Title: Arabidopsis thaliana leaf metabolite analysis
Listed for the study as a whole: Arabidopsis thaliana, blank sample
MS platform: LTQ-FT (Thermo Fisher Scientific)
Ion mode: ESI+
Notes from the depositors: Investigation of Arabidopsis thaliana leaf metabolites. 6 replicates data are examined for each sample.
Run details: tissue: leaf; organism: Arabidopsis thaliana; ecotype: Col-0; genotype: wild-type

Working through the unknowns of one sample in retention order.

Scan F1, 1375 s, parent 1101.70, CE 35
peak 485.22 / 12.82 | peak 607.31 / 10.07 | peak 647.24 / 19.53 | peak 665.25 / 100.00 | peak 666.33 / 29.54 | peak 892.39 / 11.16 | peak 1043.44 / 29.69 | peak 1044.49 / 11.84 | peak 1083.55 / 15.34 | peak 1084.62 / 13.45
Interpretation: Tentatively Aureobasidin A, CCC(C)C1NC(=O)C2CCCN2C(=O)C(Cc2ccccc2)N(C)C(=O)C(Cc2ccccc2)NC(=O)C(C(C)C)N(C)C(=O)C(C(C)CC)OC(=O)C(C(C)(C)O)N(C)C(=O)C(CC(C)C)NC(=O)C(C(C)C)N(C)C1=O or a related isomer (C60H92N8O11, [M+H]+). A better scan would help confirm this.
Chance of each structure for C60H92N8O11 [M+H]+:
- 0.52 Aureobasidin A, CCC(C)C1NC(=O)C2CCCN2C(=O)C(Cc2ccccc2)N(C)C(=O)C(Cc2ccccc2)NC(=O)C(C(C)C)N(C)C(=O)C(C(C)CC)OC(=O)C(C(C)(C)O)N(C)C(=O)C(CC(C)C)NC(=O)C(C(C)C)N(C)C1=O
- 0.03 CCC(C)C1OC(=O)C(C(C)(C)O)N(C)C(=O)C(CC(C)C)NC(=O)C(C(C)C)N(C)C(=O)C(CC(C)C)NC(=O)C2CCCN2C(=O)C(Cc2ccccc2)N(C)C(=O)C(Cc2ccccc2)NC(=O)C(C(C)C)N(C)C1=O
- 0.45 other

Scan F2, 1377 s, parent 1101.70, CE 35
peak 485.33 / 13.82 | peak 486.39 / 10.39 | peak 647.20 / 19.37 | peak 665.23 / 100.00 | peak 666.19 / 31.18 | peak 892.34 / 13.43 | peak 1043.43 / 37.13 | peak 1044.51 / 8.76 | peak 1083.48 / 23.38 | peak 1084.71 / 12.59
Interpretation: Tentatively Aureobasidin A, CCC(C)C1NC(=O)C2CCCN2C(=O)C(Cc2ccccc2)N(C)C(=O)C(Cc2ccccc2)NC(=O)C(C(C)C)N(C)C(=O)C(C(C)CC)OC(=O)C(C(C)(C)O)N(C)C(=O)C(CC(C)C)NC(=O)C(C(C)C)N(C)C1=O or a related isomer (C60H92N8O11, [M+H]+). A better scan would help confirm this.
Chance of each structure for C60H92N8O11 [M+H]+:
- 0.52 Aureobasidin A, CCC(C)C1NC(=O)C2CCCN2C(=O)C(Cc2ccccc2)N(C)C(=O)C(Cc2ccccc2)NC(=O)C(C(C)C)N(C)C(=O)C(C(C)CC)OC(=O)C(C(C)(C)O)N(C)C(=O)C(CC(C)C)NC(=O)C(C(C)C)N(C)C1=O
- 0.03 CCC(C)C1OC(=O)C(C(C)(C)O)N(C)C(=O)C(CC(C)C)NC(=O)C(C(C)C)N(C)C(=O)C(CC(C)C)NC(=O)C2CCCN2C(=O)C(Cc2ccccc2)N(C)C(=O)C(Cc2ccccc2)NC(=O)C(C(C)C)N(C)C1=O
- 0.45 other

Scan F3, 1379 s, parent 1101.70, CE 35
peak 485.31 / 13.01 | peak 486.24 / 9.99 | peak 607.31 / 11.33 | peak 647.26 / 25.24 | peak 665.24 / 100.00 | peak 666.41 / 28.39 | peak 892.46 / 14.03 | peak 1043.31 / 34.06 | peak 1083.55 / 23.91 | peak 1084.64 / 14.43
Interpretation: Tentatively Aureobasidin A, CCC(C)C1NC(=O)C2CCCN2C(=O)C(Cc2ccccc2)N(C)C(=O)C(Cc2ccccc2)NC(=O)C(C(C)C)N(C)C(=O)C(C(C)CC)OC(=O)C(C(C)(C)O)N(C)C(=O)C(CC(C)C)NC(=O)C(C(C)C)N(C)C1=O or a related isomer (C60H92N8O11, [M+H]+).
Chance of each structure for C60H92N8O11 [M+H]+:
- 0.56 Aureobasidin A, CCC(C)C1NC(=O)C2CCCN2C(=O)C(Cc2ccccc2)N(C)C(=O)C(Cc2ccccc2)NC(=O)C(C(C)C)N(C)C(=O)C(C(C)CC)OC(=O)C(C(C)(C)O)N(C)C(=O)C(CC(C)C)NC(=O)C(C(C)C)N(C)C1=O
- 0.44 other

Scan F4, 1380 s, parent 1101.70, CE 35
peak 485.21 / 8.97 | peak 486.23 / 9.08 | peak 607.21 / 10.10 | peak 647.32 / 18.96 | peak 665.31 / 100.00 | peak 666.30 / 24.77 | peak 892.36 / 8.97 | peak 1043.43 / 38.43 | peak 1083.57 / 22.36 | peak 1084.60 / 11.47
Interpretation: Tentatively Aureobasidin A, CCC(C)C1NC(=O)C2CCCN2C(=O)C(Cc2ccccc2)N(C)C(=O)C(Cc2ccccc2)NC(=O)C(C(C)C)N(C)C(=O)C(C(C)CC)OC(=O)C(C(C)(C)O)N(C)C(=O)C(CC(C)C)NC(=O)C(C(C)C)N(C)C1=O or a related isomer (C60H92N8O11, [M+H]+). A better scan would help confirm this.
Chance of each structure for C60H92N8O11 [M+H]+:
- 0.52 Aureobasidin A, CCC(C)C1NC(=O)C2CCCN2C(=O)C(Cc2ccccc2)N(C)C(=O)C(Cc2ccccc2)NC(=O)C(C(C)C)N(C)C(=O)C(C(C)CC)OC(=O)C(C(C)(C)O)N(C)C(=O)C(CC(C)C)NC(=O)C(C(C)C)N(C)C1=O
- 0.04 CCC(C)C1OC(=O)C(C(C)(C)O)N(C)C(=O)C(CC(C)C)NC(=O)C(C(C)C)N(C)C(=O)C(CC(C)C)NC(=O)C2CCCN2C(=O)C(Cc2ccccc2)N(C)C(=O)C(Cc2ccccc2)NC(=O)C(C(C)C)N(C)C1=O
- 0.44 other

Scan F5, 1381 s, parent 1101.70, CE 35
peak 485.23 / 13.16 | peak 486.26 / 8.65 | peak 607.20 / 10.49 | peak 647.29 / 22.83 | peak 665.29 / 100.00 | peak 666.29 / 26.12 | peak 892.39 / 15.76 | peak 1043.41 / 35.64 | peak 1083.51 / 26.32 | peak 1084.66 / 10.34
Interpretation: Tentatively Aureobasidin A, CCC(C)C1NC(=O)C2CCCN2C(=O)C(Cc2ccccc2)N(C)C(=O)C(Cc2ccccc2)NC(=O)C(C(C)C)N(C)C(=O)C(C(C)CC)OC(=O)C(C(C)(C)O)N(C)C(=O)C(CC(C)C)NC(=O)C(C(C)C)N(C)C1=O or a related isomer (C60H92N8O11, [M+H]+). A better scan would help confirm this.
Chance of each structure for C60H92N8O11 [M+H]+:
- 0.52 Aureobasidin A, CCC(C)C1NC(=O)C2CCCN2C(=O)C(Cc2ccccc2)N(C)C(=O)C(Cc2ccccc2)NC(=O)C(C(C)C)N(C)C(=O)C(C(C)CC)OC(=O)C(C(C)(C)O)N(C)C(=O)C(CC(C)C)NC(=O)C(C(C)C)N(C)C1=O
- 0.04 CCC(C)C1OC(=O)C(C(C)(C)O)N(C)C(=O)C(CC(C)C)NC(=O)C(C(C)C)N(C)C(=O)C(CC(C)C)NC(=O)C2CCCN2C(=O)C(Cc2ccccc2)N(C)C(=O)C(Cc2ccccc2)NC(=O)C(C(C)C)N(C)C1=O
- 0.44 other

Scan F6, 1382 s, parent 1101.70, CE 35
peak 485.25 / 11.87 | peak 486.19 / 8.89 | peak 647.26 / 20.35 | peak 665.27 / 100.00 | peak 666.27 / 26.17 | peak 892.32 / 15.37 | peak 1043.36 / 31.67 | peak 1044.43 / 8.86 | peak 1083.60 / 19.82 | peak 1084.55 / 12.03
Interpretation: Tentatively Aureobasidin A, CCC(C)C1NC(=O)C2CCCN2C(=O)C(Cc2ccccc2)N(C)C(=O)C(Cc2ccccc2)NC(=O)C(C(C)C)N(C)C(=O)C(C(C)CC)OC(=O)C(C(C)(C)O)N(C)C(=O)C(CC(C)C)NC(=O)C(C(C)C)N(C)C1=O or a related isomer (C60H92N8O11, [M+H]+). A better scan would help confirm this.
Chance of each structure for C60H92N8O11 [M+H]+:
- 0.52 Aureobasidin A, CCC(C)C1NC(=O)C2CCCN2C(=O)C(Cc2ccccc2)N(C)C(=O)C(Cc2ccccc2)NC(=O)C(C(C)C)N(C)C(=O)C(C(C)CC)OC(=O)C(C(C)(C)O)N(C)C(=O)C(CC(C)C)NC(=O)C(C(C)C)N(C)C1=O
- 0.04 CCC(C)C1OC(=O)C(C(C)(C)O)N(C)C(=O)C(CC(C)C)NC(=O)C(C(C)C)N(C)C(=O)C(CC(C)C)NC(=O)C2CCCN2C(=O)C(Cc2ccccc2)N(C)C(=O)C(Cc2ccccc2)NC(=O)C(C(C)C)N(C)C1=O
- 0.44 other

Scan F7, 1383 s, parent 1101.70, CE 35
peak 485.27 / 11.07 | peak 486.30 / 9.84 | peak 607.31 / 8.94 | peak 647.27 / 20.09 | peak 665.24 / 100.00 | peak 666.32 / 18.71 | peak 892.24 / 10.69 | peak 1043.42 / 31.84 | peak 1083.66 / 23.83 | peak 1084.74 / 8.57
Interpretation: Tentatively Aureobasidin A, CCC(C)C1NC(=O)C2CCCN2C(=O)C(Cc2ccccc2)N(C)C(=O)C(Cc2ccccc2)NC(=O)C(C(C)C)N(C)C(=O)C(C(C)CC)OC(=O)C(C(C)(C)O)N(C)C(=O)C(CC(C)C)NC(=O)C(C(C)C)N(C)C1=O or a related isomer (C60H92N8O11, [M+H]+).
Chance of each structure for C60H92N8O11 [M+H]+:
- 0.56 Aureobasidin A, CCC(C)C1NC(=O)C2CCCN2C(=O)C(Cc2ccccc2)N(C)C(=O)C(Cc2ccccc2)NC(=O)C(C(C)C)N(C)C(=O)C(C(C)CC)OC(=O)C(C(C)(C)O)N(C)C(=O)C(CC(C)C)NC(=O)C(C(C)C)N(C)C1=O
- 0.44 other

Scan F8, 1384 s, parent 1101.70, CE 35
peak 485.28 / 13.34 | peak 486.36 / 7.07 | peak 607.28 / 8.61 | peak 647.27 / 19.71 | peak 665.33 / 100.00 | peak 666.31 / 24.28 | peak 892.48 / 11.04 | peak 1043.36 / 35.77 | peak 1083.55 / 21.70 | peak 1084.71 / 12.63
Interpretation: Tentatively Aureobasidin A, CCC(C)C1NC(=O)C2CCCN2C(=O)C(Cc2ccccc2)N(C)C(=O)C(Cc2ccccc2)NC(=O)C(C(C)C)N(C)C(=O)C(C(C)CC)OC(=O)C(C(C)(C)O)N(C)C(=O)C(CC(C)C)NC(=O)C(C(C)C)N(C)C1=O or a related isomer (C60H92N8O11, [M+H]+).
Chance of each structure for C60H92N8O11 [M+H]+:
- 0.57 Aureobasidin A, CCC(C)C1NC(=O)C2CCCN2C(=O)C(Cc2ccccc2)N(C)C(=O)C(Cc2ccccc2)NC(=O)C(C(C)C)N(C)C(=O)C(C(C)CC)OC(=O)C(C(C)(C)O)N(C)C(=O)C(CC(C)C)NC(=O)C(C(C)C)N(C)C1=O
- 0.43 other

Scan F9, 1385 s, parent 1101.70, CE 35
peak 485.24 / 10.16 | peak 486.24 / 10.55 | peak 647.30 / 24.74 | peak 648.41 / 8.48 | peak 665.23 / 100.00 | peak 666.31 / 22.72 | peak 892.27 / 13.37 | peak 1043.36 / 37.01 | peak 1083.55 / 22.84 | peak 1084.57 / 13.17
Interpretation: Tentatively Aureobasidin A, CCC(C)C1NC(=O)C2CCCN2C(=O)C(Cc2ccccc2)N(C)C(=O)C(Cc2ccccc2)NC(=O)C(C(C)C)N(C)C(=O)C(C(C)CC)OC(=O)C(C(C)(C)O)N(C)C(=O)C(CC(C)C)NC(=O)C(C(C)C)N(C)C1=O or a related isomer (C60H92N8O11, [M+H]+). A better scan would help confirm this.
Chance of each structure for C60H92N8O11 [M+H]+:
- 0.52 Aureobasidin A, CCC(C)C1NC(=O)C2CCCN2C(=O)C(Cc2ccccc2)N(C)C(=O)C(Cc2ccccc2)NC(=O)C(C(C)C)N(C)C(=O)C(C(C)CC)OC(=O)C(C(C)(C)O)N(C)C(=O)C(CC(C)C)NC(=O)C(C(C)C)N(C)C1=O
- 0.04 CCC(C)C1OC(=O)C(C(C)(C)O)N(C)C(=O)C(CC(C)C)NC(=O)C(C(C)C)N(C)C(=O)C(CC(C)C)NC(=O)C2CCCN2C(=O)C(Cc2ccccc2)N(C)C(=O)C(Cc2ccccc2)NC(=O)C(C(C)C)N(C)C1=O
- 0.44 other

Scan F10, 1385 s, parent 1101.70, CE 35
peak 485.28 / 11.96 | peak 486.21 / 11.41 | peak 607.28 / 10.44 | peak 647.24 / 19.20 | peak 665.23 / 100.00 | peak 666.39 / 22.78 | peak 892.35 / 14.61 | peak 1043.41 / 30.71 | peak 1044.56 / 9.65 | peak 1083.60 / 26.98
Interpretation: Tentatively Aureobasidin A, CCC(C)C1NC(=O)C2CCCN2C(=O)C(Cc2ccccc2)N(C)C(=O)C(Cc2ccccc2)NC(=O)C(C(C)C)N(C)C(=O)C(C(C)CC)OC(=O)C(C(C)(C)O)N(C)C(=O)C(CC(C)C)NC(=O)C(C(C)C)N(C)C1=O or a related isomer (C60H92N8O11, [M+H]+).
Chance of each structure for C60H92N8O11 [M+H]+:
- 0.56 Aureobasidin A, CCC(C)C1NC(=O)C2CCCN2C(=O)C(Cc2ccccc2)N(C)C(=O)C(Cc2ccccc2)NC(=O)C(C(C)C)N(C)C(=O)C(C(C)CC)OC(=O)C(C(C)(C)O)N(C)C(=O)C(CC(C)C)NC(=O)C(C(C)C)N(C)C1=O
- 0.44 other

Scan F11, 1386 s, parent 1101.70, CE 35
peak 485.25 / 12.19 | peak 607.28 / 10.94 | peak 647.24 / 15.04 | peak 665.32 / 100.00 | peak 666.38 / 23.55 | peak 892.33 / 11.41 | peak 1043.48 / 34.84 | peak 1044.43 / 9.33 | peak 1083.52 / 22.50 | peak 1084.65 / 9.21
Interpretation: Tentatively Aureobasidin A, CCC(C)C1NC(=O)C2CCCN2C(=O)C(Cc2ccccc2)N(C)C(=O)C(Cc2ccccc2)NC(=O)C(C(C)C)N(C)C(=O)C(C(C)CC)OC(=O)C(C(C)(C)O)N(C)C(=O)C(CC(C)C)NC(=O)C(C(C)C)N(C)C1=O or a related isomer (C60H92N8O11, [M+H]+). A better scan would help confirm this.
Chance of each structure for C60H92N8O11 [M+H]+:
- 0.52 Aureobasidin A, CCC(C)C1NC(=O)C2CCCN2C(=O)C(Cc2ccccc2)N(C)C(=O)C(Cc2ccccc2)NC(=O)C(C(C)C)N(C)C(=O)C(C(C)CC)OC(=O)C(C(C)(C)O)N(C)C(=O)C(CC(C)C)NC(=O)C(C(C)C)N(C)C1=O
- 0.04 CCC(C)C1OC(=O)C(C(C)(C)O)N(C)C(=O)C(CC(C)C)NC(=O)C(C(C)C)N(C)C(=O)C(CC(C)C)NC(=O)C2CCCN2C(=O)C(Cc2ccccc2)N(C)C(=O)C(Cc2ccccc2)NC(=O)C(C(C)C)N(C)C1=O
- 0.44 other

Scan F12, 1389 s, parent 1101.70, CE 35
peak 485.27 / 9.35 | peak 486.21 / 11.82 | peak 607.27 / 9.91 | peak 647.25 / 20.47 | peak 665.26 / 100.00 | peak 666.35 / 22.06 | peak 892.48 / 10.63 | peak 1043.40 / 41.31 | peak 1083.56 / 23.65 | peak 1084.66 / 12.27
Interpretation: Tentatively Aureobasidin A, CCC(C)C1NC(=O)C2CCCN2C(=O)C(Cc2ccccc2)N(C)C(=O)C(Cc2ccccc2)NC(=O)C(C(C)C)N(C)C(=O)C(C(C)CC)OC(=O)C(C(C)(C)O)N(C)C(=O)C(CC(C)C)NC(=O)C(C(C)C)N(C)C1=O or a related isomer (C60H92N8O11, [M+H]+). A better scan would help confirm this.
Chance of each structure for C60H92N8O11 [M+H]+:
- 0.52 Aureobasidin A, CCC(C)C1NC(=O)C2CCCN2C(=O)C(Cc2ccccc2)N(C)C(=O)C(Cc2ccccc2)NC(=O)C(C(C)C)N(C)C(=O)C(C(C)CC)OC(=O)C(C(C)(C)O)N(C)C(=O)C(CC(C)C)NC(=O)C(C(C)C)N(C)C1=O
- 0.48 other

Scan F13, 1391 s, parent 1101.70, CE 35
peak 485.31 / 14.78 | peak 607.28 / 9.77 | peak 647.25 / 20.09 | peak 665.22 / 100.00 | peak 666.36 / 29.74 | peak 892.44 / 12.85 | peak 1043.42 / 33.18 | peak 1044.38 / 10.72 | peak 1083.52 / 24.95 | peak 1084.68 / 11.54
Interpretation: Tentatively Aureobasidin A, CCC(C)C1NC(=O)C2CCCN2C(=O)C(Cc2ccccc2)N(C)C(=O)C(Cc2ccccc2)NC(=O)C(C(C)C)N(C)C(=O)C(C(C)CC)OC(=O)C(C(C)(C)O)N(C)C(=O)C(CC(C)C)NC(=O)C(C(C)C)N(C)C1=O or a related isomer (C60H92N8O11, [M+H]+). A better scan would help confirm this.
Chance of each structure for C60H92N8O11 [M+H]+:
- 0.52 Aureobasidin A, CCC(C)C1NC(=O)C2CCCN2C(=O)C(Cc2ccccc2)N(C)C(=O)C(Cc2ccccc2)NC(=O)C(C(C)C)N(C)C(=O)C(C(C)CC)OC(=O)C(C(C)(C)O)N(C)C(=O)C(CC(C)C)NC(=O)C(C(C)C)N(C)C1=O
- 0.04 CCC(C)C1OC(=O)C(C(C)(C)O)N(C)C(=O)C(CC(C)C)NC(=O)C(C(C)C)N(C)C(=O)C(CC(C)C)NC(=O)C2CCCN2C(=O)C(Cc2ccccc2)N(C)C(=O)C(Cc2ccccc2)NC(=O)C(C(C)C)N(C)C1=O
- 0.44 other

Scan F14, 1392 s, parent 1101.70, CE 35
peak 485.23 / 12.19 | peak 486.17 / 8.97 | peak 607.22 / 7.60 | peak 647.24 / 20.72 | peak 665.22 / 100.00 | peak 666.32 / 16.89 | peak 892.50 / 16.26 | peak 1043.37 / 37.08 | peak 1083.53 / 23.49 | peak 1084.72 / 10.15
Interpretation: Tentatively Aureobasidin A, CCC(C)C1NC(=O)C2CCCN2C(=O)C(Cc2ccccc2)N(C)C(=O)C(Cc2ccccc2)NC(=O)C(C(C)C)N(C)C(=O)C(C(C)CC)OC(=O)C(C(C)(C)O)N(C)C(=O)C(CC(C)C)NC(=O)C(C(C)C)N(C)C1=O or a related isomer (C60H92N8O11, [M+H]+).
Chance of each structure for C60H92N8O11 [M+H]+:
- 0.32 Aureobasidin A, CCC(C)C1NC(=O)C2CCCN2C(=O)C(Cc2ccccc2)N(C)C(=O)C(Cc2ccccc2)NC(=O)C(C(C)C)N(C)C(=O)C(C(C)CC)OC(=O)C(C(C)(C)O)N(C)C(=O)C(CC(C)C)NC(=O)C(C(C)C)N(C)C1=O
- 0.68 other

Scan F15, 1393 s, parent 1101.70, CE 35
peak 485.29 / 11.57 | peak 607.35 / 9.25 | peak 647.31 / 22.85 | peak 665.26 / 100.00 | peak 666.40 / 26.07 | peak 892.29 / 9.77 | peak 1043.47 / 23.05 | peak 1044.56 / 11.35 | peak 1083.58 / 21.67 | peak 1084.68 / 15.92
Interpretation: Tentatively Aureobasidin A, CCC(C)C1NC(=O)C2CCCN2C(=O)C(Cc2ccccc2)N(C)C(=O)C(Cc2ccccc2)NC(=O)C(C(C)C)N(C)C(=O)C(C(C)CC)OC(=O)C(C(C)(C)O)N(C)C(=O)C(CC(C)C)NC(=O)C(C(C)C)N(C)C1=O or a related isomer (C60H92N8O11, [M+H]+). A better scan would help confirm this.
Chance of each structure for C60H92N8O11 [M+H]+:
- 0.52 Aureobasidin A, CCC(C)C1NC(=O)C2CCCN2C(=O)C(Cc2ccccc2)N(C)C(=O)C(Cc2ccccc2)NC(=O)C(C(C)C)N(C)C(=O)C(C(C)CC)OC(=O)C(C(C)(C)O)N(C)C(=O)C(CC(C)C)NC(=O)C(C(C)C)N(C)C1=O
- 0.48 other

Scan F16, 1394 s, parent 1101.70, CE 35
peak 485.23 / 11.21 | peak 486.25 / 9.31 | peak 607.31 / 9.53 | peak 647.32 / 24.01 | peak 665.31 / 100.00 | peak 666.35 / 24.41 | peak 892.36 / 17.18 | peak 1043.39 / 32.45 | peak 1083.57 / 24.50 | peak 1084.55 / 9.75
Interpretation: Tentatively Aureobasidin A, CCC(C)C1NC(=O)C2CCCN2C(=O)C(Cc2ccccc2)N(C)C(=O)C(Cc2ccccc2)NC(=O)C(C(C)C)N(C)C(=O)C(C(C)CC)OC(=O)C(C(C)(C)O)N(C)C(=O)C(CC(C)C)NC(=O)C(C(C)C)N(C)C1=O or a related isomer (C60H92N8O11, [M+H]+). A better scan would help confirm this.
Chance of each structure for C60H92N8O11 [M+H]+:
- 0.52 Aureobasidin A, CCC(C)C1NC(=O)C2CCCN2C(=O)C(Cc2ccccc2)N(C)C(=O)C(Cc2ccccc2)NC(=O)C(C(C)C)N(C)C(=O)C(C(C)CC)OC(=O)C(C(C)(C)O)N(C)C(=O)C(CC(C)C)NC(=O)C(C(C)C)N(C)C1=O
- 0.48 other

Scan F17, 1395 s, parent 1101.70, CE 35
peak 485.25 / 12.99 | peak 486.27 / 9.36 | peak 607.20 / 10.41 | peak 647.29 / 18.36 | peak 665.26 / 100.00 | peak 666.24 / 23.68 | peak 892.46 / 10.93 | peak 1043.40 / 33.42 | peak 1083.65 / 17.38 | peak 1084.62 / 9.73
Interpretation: Tentatively Aureobasidin A, CCC(C)C1NC(=O)C2CCCN2C(=O)C(Cc2ccccc2)N(C)C(=O)C(Cc2ccccc2)NC(=O)C(C(C)C)N(C)C(=O)C(C(C)CC)OC(=O)C(C(C)(C)O)N(C)C(=O)C(CC(C)C)NC(=O)C(C(C)C)N(C)C1=O or a related isomer (C60H92N8O11, [M+H]+). A better scan would help confirm this.
Chance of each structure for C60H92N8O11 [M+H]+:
- 0.52 Aureobasidin A, CCC(C)C1NC(=O)C2CCCN2C(=O)C(Cc2ccccc2)N(C)C(=O)C(Cc2ccccc2)NC(=O)C(C(C)C)N(C)C(=O)C(C(C)CC)OC(=O)C(C(C)(C)O)N(C)C(=O)C(CC(C)C)NC(=O)C(C(C)C)N(C)C1=O
- 0.48 other

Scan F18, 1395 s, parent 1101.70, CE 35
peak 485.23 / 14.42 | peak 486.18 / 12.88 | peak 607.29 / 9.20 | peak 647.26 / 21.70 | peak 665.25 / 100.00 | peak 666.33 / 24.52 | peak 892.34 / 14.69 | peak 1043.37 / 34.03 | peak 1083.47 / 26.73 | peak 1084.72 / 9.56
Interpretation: Tentatively Aureobasidin A, CCC(C)C1NC(=O)C2CCCN2C(=O)C(Cc2ccccc2)N(C)C(=O)C(Cc2ccccc2)NC(=O)C(C(C)C)N(C)C(=O)C(C(C)CC)OC(=O)C(C(C)(C)O)N(C)C(=O)C(CC(C)C)NC(=O)C(C(C)C)N(C)C1=O or a related isomer (C60H92N8O11, [M+H]+).
Chance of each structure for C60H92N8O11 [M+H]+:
- 0.32 Aureobasidin A, CCC(C)C1NC(=O)C2CCCN2C(=O)C(Cc2ccccc2)N(C)C(=O)C(Cc2ccccc2)NC(=O)C(C(C)C)N(C)C(=O)C(C(C)CC)OC(=O)C(C(C)(C)O)N(C)C(=O)C(CC(C)C)NC(=O)C(C(C)C)N(C)C1=O
- 0.68 other

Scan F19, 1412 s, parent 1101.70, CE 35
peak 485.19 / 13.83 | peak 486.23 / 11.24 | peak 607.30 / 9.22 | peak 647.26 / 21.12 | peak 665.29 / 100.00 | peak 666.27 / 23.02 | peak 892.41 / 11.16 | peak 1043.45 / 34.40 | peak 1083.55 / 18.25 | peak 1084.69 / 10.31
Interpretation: Tentatively Aureobasidin A, CCC(C)C1NC(=O)C2CCCN2C(=O)C(Cc2ccccc2)N(C)C(=O)C(Cc2ccccc2)NC(=O)C(C(C)C)N(C)C(=O)C(C(C)CC)OC(=O)C(C(C)(C)O)N(C)C(=O)C(CC(C)C)NC(=O)C(C(C)C)N(C)C1=O or a related isomer (C60H92N8O11, [M+H]+). A better scan would help confirm this.
Chance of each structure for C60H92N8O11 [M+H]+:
- 0.52 Aureobasidin A, CCC(C)C1NC(=O)C2CCCN2C(=O)C(Cc2ccccc2)N(C)C(=O)C(Cc2ccccc2)NC(=O)C(C(C)C)N(C)C(=O)C(C(C)CC)OC(=O)C(C(C)(C)O)N(C)C(=O)C(CC(C)C)NC(=O)C(C(C)C)N(C)C1=O
- 0.07 CCC(C)C1OC(=O)C(C(C)(C)O)N(C)C(=O)C(CC(C)C)NC(=O)C(C(C)C)N(C)C(=O)C(CC(C)C)NC(=O)C2CCCN2C(=O)C(Cc2ccccc2)N(C)C(=O)C(Cc2ccccc2)NC(=O)C(C(C)C)N(C)C1=O
- 0.04 CCC(C)C1NC(=O)C2CCCN2C(=O)C(Cc2ccccc2)N(C)C(=O)C(Cc2ccccc2)NC(=O)C(C(C)C)N(C)C(=O)C(C(C)CC)OC(=O)C(C(O)CC)N(C)C(=O)C(CC(C)C)NC(=O)C(C(C)C)N(C)C1=O
- 0.03 CCC(C)C1NC(=O)C2CCCN2C(=O)C(Cc2ccccc2)N(C)C(=O)C(Cc2ccccc2)NC(=O)C(C(C)C)N(C)C(=O)C(C(C)CC)OC(=O)C(C(C)CO)N(C)C(=O)C(CC(C)C)NC(=O)C(C(C)C)N(C)C1=O
- 0.34 other

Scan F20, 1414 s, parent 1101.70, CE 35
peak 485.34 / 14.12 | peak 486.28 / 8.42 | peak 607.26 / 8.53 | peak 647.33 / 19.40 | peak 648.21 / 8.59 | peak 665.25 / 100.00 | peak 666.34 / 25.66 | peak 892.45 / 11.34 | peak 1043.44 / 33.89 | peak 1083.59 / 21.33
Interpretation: Tentatively Aureobasidin A, CCC(C)C1NC(=O)C2CCCN2C(=O)C(Cc2ccccc2)N(C)C(=O)C(Cc2ccccc2)NC(=O)C(C(C)C)N(C)C(=O)C(C(C)CC)OC(=O)C(C(C)(C)O)N(C)C(=O)C(CC(C)C)NC(=O)C(C(C)C)N(C)C1=O or a related isomer (C60H92N8O11, [M+H]+). A better scan would help confirm this.
Chance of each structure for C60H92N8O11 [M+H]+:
- 0.52 Aureobasidin A, CCC(C)C1NC(=O)C2CCCN2C(=O)C(Cc2ccccc2)N(C)C(=O)C(Cc2ccccc2)NC(=O)C(C(C)C)N(C)C(=O)C(C(C)CC)OC(=O)C(C(C)(C)O)N(C)C(=O)C(CC(C)C)NC(=O)C(C(C)C)N(C)C1=O
- 0.07 CCC(C)C1OC(=O)C(C(C)(C)O)N(C)C(=O)C(CC(C)C)NC(=O)C(C(C)C)N(C)C(=O)C(CC(C)C)NC(=O)C2CCCN2C(=O)C(Cc2ccccc2)N(C)C(=O)C(Cc2ccccc2)NC(=O)C(C(C)C)N(C)C1=O
- 0.04 CCC(C)C1NC(=O)C2CCCN2C(=O)C(Cc2ccccc2)N(C)C(=O)C(Cc2ccccc2)NC(=O)C(C(C)C)N(C)C(=O)C(C(C)CC)OC(=O)C(C(O)CC)N(C)C(=O)C(CC(C)C)NC(=O)C(C(C)C)N(C)C1=O
- 0.03 CCC(C)C1NC(=O)C2CCCN2C(=O)C(Cc2ccccc2)N(C)C(=O)C(Cc2ccccc2)NC(=O)C(C(C)C)N(C)C(=O)C(C(C)CC)OC(=O)C(C(C)CO)N(C)C(=O)C(CC(C)C)NC(=O)C(C(C)C)N(C)C1=O
- 0.34 other

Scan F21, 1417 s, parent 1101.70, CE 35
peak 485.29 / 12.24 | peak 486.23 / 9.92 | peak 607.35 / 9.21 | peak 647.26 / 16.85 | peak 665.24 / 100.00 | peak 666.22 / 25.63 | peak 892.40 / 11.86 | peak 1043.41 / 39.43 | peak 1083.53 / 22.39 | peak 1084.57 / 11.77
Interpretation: Tentatively Aureobasidin A, CCC(C)C1NC(=O)C2CCCN2C(=O)C(Cc2ccccc2)N(C)C(=O)C(Cc2ccccc2)NC(=O)C(C(C)C)N(C)C(=O)C(C(C)CC)OC(=O)C(C(C)(C)O)N(C)C(=O)C(CC(C)C)NC(=O)C(C(C)C)N(C)C1=O or a related isomer (C60H92N8O11, [M+H]+).
Chance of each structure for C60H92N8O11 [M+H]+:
- 0.56 Aureobasidin A, CCC(C)C1NC(=O)C2CCCN2C(=O)C(Cc2ccccc2)N(C)C(=O)C(Cc2ccccc2)NC(=O)C(C(C)C)N(C)C(=O)C(C(C)CC)OC(=O)C(C(C)(C)O)N(C)C(=O)C(CC(C)C)NC(=O)C(C(C)C)N(C)C1=O
- 0.44 other

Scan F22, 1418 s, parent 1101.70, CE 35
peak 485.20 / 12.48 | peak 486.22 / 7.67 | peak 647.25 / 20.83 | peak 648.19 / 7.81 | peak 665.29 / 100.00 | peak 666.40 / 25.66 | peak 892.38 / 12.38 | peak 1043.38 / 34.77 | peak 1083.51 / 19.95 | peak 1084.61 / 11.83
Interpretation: Tentatively Aureobasidin A, CCC(C)C1NC(=O)C2CCCN2C(=O)C(Cc2ccccc2)N(C)C(=O)C(Cc2ccccc2)NC(=O)C(C(C)C)N(C)C(=O)C(C(C)CC)OC(=O)C(C(C)(C)O)N(C)C(=O)C(CC(C)C)NC(=O)C(C(C)C)N(C)C1=O or a related isomer (C60H92N8O11, [M+H]+).
Chance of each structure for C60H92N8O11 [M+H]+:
- 0.56 Aureobasidin A, CCC(C)C1NC(=O)C2CCCN2C(=O)C(Cc2ccccc2)N(C)C(=O)C(Cc2ccccc2)NC(=O)C(C(C)C)N(C)C(=O)C(C(C)CC)OC(=O)C(C(C)(C)O)N(C)C(=O)C(CC(C)C)NC(=O)C(C(C)C)N(C)C1=O
- 0.44 other

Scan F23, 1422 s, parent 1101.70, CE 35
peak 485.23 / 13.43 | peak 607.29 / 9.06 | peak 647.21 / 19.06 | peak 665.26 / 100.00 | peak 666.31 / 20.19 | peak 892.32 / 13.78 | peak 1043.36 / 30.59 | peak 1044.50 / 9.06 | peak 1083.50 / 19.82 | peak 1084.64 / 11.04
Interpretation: Tentatively Aureobasidin A, CCC(C)C1NC(=O)C2CCCN2C(=O)C(Cc2ccccc2)N(C)C(=O)C(Cc2ccccc2)NC(=O)C(C(C)C)N(C)C(=O)C(C(C)CC)OC(=O)C(C(C)(C)O)N(C)C(=O)C(CC(C)C)NC(=O)C(C(C)C)N(C)C1=O or a related isomer (C60H92N8O11, [M+H]+). A better scan would help confirm this.
Chance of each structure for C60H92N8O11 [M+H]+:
- 0.52 Aureobasidin A, CCC(C)C1NC(=O)C2CCCN2C(=O)C(Cc2ccccc2)N(C)C(=O)C(Cc2ccccc2)NC(=O)C(C(C)C)N(C)C(=O)C(C(C)CC)OC(=O)C(C(C)(C)O)N(C)C(=O)C(CC(C)C)NC(=O)C(C(C)C)N(C)C1=O
- 0.05 CCC(C)C1OC(=O)C(C(C)(C)O)N(C)C(=O)C(CC(C)C)NC(=O)C(C(C)C)N(C)C(=O)C(CC(C)C)NC(=O)C2CCCN2C(=O)C(Cc2ccccc2)N(C)C(=O)C(Cc2ccccc2)NC(=O)C(C(C)C)N(C)C1=O
- 0.43 other

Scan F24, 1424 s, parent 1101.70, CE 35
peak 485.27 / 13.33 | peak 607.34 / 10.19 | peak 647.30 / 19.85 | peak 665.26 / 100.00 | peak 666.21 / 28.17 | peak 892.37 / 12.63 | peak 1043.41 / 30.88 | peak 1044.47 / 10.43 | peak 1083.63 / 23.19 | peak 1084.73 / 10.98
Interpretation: Tentatively Aureobasidin A, CCC(C)C1NC(=O)C2CCCN2C(=O)C(Cc2ccccc2)N(C)C(=O)C(Cc2ccccc2)NC(=O)C(C(C)C)N(C)C(=O)C(C(C)CC)OC(=O)C(C(C)(C)O)N(C)C(=O)C(CC(C)C)NC(=O)C(C(C)C)N(C)C1=O or a related isomer (C60H92N8O11, [M+H]+). A better scan would help confirm this.
Chance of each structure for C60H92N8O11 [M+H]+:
- 0.52 Aureobasidin A, CCC(C)C1NC(=O)C2CCCN2C(=O)C(Cc2ccccc2)N(C)C(=O)C(Cc2ccccc2)NC(=O)C(C(C)C)N(C)C(=O)C(C(C)CC)OC(=O)C(C(C)(C)O)N(C)C(=O)C(CC(C)C)NC(=O)C(C(C)C)N(C)C1=O
- 0.05 CCC(C)C1OC(=O)C(C(C)(C)O)N(C)C(=O)C(CC(C)C)NC(=O)C(C(C)C)N(C)C(=O)C(CC(C)C)NC(=O)C2CCCN2C(=O)C(Cc2ccccc2)N(C)C(=O)C(Cc2ccccc2)NC(=O)C(C(C)C)N(C)C1=O
- 0.43 other

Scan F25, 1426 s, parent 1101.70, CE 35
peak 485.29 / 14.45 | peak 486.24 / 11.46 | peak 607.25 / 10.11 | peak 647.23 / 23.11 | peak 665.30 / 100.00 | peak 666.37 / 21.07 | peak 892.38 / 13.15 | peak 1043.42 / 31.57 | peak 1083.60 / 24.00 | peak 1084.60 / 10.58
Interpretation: Tentatively Aureobasidin A, CCC(C)C1NC(=O)C2CCCN2C(=O)C(Cc2ccccc2)N(C)C(=O)C(Cc2ccccc2)NC(=O)C(C(C)C)N(C)C(=O)C(C(C)CC)OC(=O)C(C(C)(C)O)N(C)C(=O)C(CC(C)C)NC(=O)C(C(C)C)N(C)C1=O or a related isomer (C60H92N8O11, [M+H]+). A better scan would help confirm this.
Chance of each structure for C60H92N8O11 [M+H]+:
- 0.52 Aureobasidin A, CCC(C)C1NC(=O)C2CCCN2C(=O)C(Cc2ccccc2)N(C)C(=O)C(Cc2ccccc2)NC(=O)C(C(C)C)N(C)C(=O)C(C(C)CC)OC(=O)C(C(C)(C)O)N(C)C(=O)C(CC(C)C)NC(=O)C(C(C)C)N(C)C1=O
- 0.07 CCC(C)C1OC(=O)C(C(C)(C)O)N(C)C(=O)C(CC(C)C)NC(=O)C(C(C)C)N(C)C(=O)C(CC(C)C)NC(=O)C2CCCN2C(=O)C(Cc2ccccc2)N(C)C(=O)C(Cc2ccccc2)NC(=O)C(C(C)C)N(C)C1=O
- 0.04 CCC(C)C1NC(=O)C2CCCN2C(=O)C(Cc2ccccc2)N(C)C(=O)C(Cc2ccccc2)NC(=O)C(C(C)C)N(C)C(=O)C(C(C)CC)OC(=O)C(C(O)CC)N(C)C(=O)C(CC(C)C)NC(=O)C(C(C)C)N(C)C1=O
- 0.03 CCC(C)C1NC(=O)C2CCCN2C(=O)C(Cc2ccccc2)N(C)C(=O)C(Cc2ccccc2)NC(=O)C(C(C)C)N(C)C(=O)C(C(C)CC)OC(=O)C(C(C)CO)N(C)C(=O)C(CC(C)C)NC(=O)C(C(C)C)N(C)C1=O
- 0.34 other

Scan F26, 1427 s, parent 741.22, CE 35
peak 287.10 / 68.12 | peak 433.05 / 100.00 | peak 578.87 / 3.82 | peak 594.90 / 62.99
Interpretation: Tentative composition C33H41O19+. A better scan would help confirm this.

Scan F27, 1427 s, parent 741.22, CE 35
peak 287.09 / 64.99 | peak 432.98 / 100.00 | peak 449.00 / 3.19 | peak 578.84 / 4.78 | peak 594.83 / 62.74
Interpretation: Tentative composition C33H41O19+. A better scan would help confirm this.

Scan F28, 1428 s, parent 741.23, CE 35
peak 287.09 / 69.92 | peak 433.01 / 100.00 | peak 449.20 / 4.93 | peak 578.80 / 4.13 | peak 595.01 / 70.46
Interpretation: Tentative composition C33H41O19+. A better scan would help confirm this.

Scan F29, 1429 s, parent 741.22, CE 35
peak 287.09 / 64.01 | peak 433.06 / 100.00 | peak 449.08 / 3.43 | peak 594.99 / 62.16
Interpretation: Tentative composition C33H41O19+. A better scan would help confirm this.

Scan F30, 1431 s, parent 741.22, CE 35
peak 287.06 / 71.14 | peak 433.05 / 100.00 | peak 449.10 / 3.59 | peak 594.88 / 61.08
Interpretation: Tentative composition C33H41O19+. A better scan would help confirm this.

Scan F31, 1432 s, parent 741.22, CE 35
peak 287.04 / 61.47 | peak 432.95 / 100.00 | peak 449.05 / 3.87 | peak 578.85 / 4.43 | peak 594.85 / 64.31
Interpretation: Tentative composition C33H41O19+. A better scan would help confirm this.

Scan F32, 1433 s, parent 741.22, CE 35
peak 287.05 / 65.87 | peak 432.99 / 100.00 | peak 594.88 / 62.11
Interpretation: Tentative composition C33H41O19+. A better scan would help confirm this.

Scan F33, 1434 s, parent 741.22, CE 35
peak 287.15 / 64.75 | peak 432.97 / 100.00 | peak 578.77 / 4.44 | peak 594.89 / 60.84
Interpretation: Tentative composition C33H41O19+. A better scan would help confirm this.

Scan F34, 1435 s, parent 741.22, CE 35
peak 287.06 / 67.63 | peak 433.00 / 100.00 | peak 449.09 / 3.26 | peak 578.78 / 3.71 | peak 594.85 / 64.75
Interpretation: Tentative composition C33H41O19+. A better scan would help confirm this.
